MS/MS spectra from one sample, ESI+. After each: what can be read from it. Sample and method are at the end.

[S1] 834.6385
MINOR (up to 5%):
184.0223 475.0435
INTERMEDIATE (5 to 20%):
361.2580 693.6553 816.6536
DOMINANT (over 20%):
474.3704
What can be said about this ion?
The ion is C49H89NO7P+. Likely class: Glycerophospholipids. A better scan would help confirm this. tR 56.5 min.
Fragment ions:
m/z 693.6553 C48H85O2+
m/z 474.3704 C26H53NO4P+

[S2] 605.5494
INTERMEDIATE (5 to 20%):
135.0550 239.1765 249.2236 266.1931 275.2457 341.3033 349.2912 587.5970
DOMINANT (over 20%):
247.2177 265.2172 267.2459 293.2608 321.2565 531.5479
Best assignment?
The ion is C39H73O4+. A better scan would help confirm this. tR 56.6 min.

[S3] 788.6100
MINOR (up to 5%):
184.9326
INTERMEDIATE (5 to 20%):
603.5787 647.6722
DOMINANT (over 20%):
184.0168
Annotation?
Best ion formula, uncertain: C44H87NO8P+. A better scan would help confirm this. tR 56.7 min.

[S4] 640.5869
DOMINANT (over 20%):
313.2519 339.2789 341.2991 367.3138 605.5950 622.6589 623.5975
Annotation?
Best ion formula, uncertain: C39H78NO5+. Much of the strong signal is not assigned to this ion. tR 56.7 min.

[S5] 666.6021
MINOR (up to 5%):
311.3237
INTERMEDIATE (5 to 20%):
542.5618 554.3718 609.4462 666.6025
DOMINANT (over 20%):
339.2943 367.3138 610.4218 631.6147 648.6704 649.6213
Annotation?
The ion is C41H80NO5+. Much of the strong signal is not assigned to this ion. tR 56.8 min.

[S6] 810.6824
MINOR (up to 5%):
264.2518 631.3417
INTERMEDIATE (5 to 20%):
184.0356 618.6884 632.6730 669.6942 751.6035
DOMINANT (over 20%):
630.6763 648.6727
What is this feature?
Best ion formula, uncertain: C48H92NO8+. A better scan would help confirm this. tR 56.8 min.

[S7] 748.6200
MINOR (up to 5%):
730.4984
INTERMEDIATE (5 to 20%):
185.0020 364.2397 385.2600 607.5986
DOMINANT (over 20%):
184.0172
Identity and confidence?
Best ion formula, uncertain: C42H87NO7P+. A better scan would help confirm this. tR 57.0 min.

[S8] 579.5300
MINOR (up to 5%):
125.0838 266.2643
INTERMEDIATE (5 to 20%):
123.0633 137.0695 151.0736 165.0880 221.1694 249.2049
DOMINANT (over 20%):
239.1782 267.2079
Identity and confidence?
Best ion formula, uncertain: C37H71O4+. tR 57.0 min.
Fragment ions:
m/z 249.2049 C13H29O4+
m/z 239.1782 C18H23+

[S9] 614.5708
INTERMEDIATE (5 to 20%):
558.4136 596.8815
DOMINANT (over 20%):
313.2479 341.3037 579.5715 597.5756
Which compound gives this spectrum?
Best ion formula, uncertain: C37H76NO5+. A better scan would help confirm this. Much of the strong signal is not assigned to this ion. tR 57.1 min.

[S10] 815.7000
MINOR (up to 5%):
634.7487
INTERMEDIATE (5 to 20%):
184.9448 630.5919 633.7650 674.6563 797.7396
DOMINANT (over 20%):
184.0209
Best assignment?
Best ion formula, uncertain: C47H96N2O6P+. Much of the strong signal is not assigned to this ion. tR 57.2 min.

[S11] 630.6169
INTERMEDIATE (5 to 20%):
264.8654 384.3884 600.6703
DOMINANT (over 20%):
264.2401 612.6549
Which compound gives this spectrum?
Best ion formula, uncertain: C42H80NO2+. A better scan would help confirm this. Much of the strong signal is not assigned to this ion. tR 57.2 min.

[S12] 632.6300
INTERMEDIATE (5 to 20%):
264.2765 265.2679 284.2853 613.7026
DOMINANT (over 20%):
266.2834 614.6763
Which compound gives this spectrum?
The ion is C42H82NO2+. A better scan would help confirm this. Much of the strong signal is not assigned to this ion. tR 57.3 min.

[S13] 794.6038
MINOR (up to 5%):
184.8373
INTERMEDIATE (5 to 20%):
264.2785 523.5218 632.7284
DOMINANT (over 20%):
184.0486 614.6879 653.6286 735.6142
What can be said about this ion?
Best ion formula, uncertain: C46H85NO7P+. A better scan would help confirm this. tR 57.6 min.

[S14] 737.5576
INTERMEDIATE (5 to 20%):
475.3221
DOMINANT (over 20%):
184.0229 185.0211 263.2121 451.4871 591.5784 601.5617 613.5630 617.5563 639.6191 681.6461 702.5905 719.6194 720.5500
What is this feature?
Best ion formula, uncertain: C42H78N2O6P+. A better scan would help confirm this. tR 57.6 min.

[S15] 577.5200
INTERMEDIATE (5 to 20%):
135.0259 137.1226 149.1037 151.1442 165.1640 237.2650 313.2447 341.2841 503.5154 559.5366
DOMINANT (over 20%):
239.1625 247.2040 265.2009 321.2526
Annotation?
The ion is C37H69O4+. A better scan would help confirm this. tR 57.6 min.

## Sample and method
Species: Homo sapiens
MS platform: LTQ Orbitrap Velos
Preparation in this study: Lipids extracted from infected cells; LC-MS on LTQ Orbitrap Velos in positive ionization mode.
Sample: dose: MOI 5; time: 0 h post-infection; material: cells; strain: 2B4; method: lipidomics, positive ionization, LTQ Orbitrap Velos; treatment: icSARS-CoV delta ORF6 mutant infection
Study: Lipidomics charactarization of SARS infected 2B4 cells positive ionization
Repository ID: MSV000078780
